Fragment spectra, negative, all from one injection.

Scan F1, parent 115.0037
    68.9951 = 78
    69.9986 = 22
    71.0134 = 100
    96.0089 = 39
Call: Ion formula C4H3O4-; adduct and structure open. Eluted at 1.1 min. CE 40.

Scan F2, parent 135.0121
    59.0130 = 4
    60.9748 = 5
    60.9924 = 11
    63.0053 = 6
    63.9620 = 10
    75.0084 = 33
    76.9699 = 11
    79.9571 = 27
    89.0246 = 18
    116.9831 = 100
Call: Fragments: 89.0246 C3H5O3-, 75.0084 C2H3O3-, 60.9924 CHO3-. Tentative composition C4H7O3S-. The spectrum may be mixed. Eluted at 1.6 min. CE 40.

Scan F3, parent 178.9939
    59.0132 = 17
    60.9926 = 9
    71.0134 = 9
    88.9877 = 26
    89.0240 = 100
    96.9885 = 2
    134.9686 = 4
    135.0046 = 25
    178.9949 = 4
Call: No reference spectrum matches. No formula scored well. The spectrum may be mixed. Eluted at 1.2 min. CE 40.

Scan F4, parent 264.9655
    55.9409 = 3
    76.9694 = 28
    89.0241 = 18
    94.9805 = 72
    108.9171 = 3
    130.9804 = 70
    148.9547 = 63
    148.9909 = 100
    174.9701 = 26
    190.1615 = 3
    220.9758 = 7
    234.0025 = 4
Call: Likely inorganic or metal-containing ion. Eluted at 1.2 min. CE 40.

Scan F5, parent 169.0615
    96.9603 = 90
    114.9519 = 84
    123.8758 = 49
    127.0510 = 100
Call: Tentative composition C7H9N2O3-. This ion alone may not settle the call. Some main peaks are unassigned, so the spectrum may be mixed. Eluted at 1.3 min. CE 40.

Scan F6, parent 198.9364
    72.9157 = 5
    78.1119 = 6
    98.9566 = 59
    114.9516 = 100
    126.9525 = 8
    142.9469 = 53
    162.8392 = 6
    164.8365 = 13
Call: Likely inorganic or metal-containing ion. Eluted at 1.5 min. CE 40.

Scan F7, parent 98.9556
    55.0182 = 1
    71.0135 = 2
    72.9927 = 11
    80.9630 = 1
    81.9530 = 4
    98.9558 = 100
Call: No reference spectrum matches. No formula scored well. Eluted at 1.7 min. CE 40.

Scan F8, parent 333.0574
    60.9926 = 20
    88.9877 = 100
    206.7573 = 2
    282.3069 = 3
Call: Likely inorganic or metal-containing ion. Eluted at 1.5 min. CE 40.

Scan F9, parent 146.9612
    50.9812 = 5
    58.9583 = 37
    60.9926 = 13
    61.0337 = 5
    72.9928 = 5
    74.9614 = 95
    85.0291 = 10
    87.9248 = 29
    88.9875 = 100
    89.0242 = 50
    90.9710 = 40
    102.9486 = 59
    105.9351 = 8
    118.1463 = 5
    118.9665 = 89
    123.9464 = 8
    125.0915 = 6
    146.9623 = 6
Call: Likely inorganic or metal-containing ion. The spectrum may be mixed. Eluted at 1.4 min. CE 40.

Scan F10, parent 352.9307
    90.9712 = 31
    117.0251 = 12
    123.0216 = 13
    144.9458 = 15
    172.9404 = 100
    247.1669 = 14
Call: Likely inorganic or metal-containing ion. Eluted at 1.5 min. CE 40.

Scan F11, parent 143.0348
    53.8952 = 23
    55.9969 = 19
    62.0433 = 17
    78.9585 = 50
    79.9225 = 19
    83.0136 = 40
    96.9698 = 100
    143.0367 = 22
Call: Tentative composition C6H7O4-. Some main peaks are unassigned, so the spectrum may be mixed. Eluted at 1.9 min. CE 40.

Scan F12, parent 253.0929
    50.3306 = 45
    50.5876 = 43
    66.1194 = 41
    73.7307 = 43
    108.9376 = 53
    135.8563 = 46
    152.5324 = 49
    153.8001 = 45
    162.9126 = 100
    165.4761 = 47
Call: Tentative composition C9H17O8-. Some main peaks are unassigned, so the spectrum may be mixed. Eluted at 1.8 min. CE 40.

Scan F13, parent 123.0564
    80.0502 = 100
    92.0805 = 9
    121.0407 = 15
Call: Likely formula C6H8N2O ([M-H]-, ion C6H7N2O-). Eluted at 1.7 min. CE 40.
Possible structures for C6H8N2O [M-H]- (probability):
2,4-diaminophenol, Nc1ccc(O)c(N)c1 (0.34)
4,6-dimethyl-1H-pyrimidin-2-one, Cc1cc(C)[nH]c(=O)n1 (0.03)
none of these (0.63)

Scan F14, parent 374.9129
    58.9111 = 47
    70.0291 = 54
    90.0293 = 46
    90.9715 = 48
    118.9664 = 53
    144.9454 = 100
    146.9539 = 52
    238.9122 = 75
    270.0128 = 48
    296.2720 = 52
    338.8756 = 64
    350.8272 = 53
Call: Likely inorganic or metal-containing ion. Eluted at 1.4 min. CE 40.

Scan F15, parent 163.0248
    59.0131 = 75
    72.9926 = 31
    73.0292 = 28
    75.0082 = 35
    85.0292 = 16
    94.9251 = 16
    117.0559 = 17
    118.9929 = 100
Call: Ion formula C5H7O6-; adduct and structure open. The spectrum may be mixed. Eluted at 1.1 min. CE 40.

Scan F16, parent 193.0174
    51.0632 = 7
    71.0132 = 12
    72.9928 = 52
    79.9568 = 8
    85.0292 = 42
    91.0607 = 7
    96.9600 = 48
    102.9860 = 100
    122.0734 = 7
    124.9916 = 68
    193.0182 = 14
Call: Tentative composition C6H9O5S-. Eluted at 1.2 min. CE 40.
Possible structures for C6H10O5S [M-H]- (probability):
2-(2-methylprop-2-enoyloxy)ethanesulfonic acid, C=C(C)C(=O)OCCS(=O)(=O)O (0.22)
2-[(E)-but-2-enoyl]oxyethanesulfonic acid, CC=CC(=O)OCCS(=O)(=O)O (0.08)
none of these (0.70)

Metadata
Sample origin: Canis lupus familiaris
Mass spectrometer: Thermo Q Exactive Orbitrap
Material: serum
This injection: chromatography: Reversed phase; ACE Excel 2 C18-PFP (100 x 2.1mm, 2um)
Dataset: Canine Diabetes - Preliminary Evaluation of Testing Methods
